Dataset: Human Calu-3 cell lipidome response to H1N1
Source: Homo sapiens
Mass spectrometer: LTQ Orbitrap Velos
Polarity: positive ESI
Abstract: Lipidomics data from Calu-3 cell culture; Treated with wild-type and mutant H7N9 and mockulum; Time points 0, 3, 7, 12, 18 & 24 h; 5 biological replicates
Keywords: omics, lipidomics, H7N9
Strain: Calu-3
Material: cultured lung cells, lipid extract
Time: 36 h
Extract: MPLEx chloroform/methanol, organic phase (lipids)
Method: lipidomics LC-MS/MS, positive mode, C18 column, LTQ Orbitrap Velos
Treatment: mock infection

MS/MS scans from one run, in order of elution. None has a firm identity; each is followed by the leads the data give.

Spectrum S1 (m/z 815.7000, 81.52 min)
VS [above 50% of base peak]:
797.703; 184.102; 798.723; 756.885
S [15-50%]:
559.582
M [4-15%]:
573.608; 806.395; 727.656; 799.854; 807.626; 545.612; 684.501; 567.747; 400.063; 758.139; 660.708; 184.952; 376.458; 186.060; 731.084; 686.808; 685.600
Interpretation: Tentative composition C47H96N2O6P+.

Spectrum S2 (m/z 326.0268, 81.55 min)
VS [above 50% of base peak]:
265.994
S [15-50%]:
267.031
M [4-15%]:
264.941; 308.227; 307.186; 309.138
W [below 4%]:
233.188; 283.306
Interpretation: Likely inorganic or metal-containing ion. A better scan would help confirm this. Confidence 0.78.

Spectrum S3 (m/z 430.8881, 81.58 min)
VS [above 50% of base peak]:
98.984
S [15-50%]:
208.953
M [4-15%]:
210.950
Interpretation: Likely inorganic or metal-containing ion. Confidence 0.80.
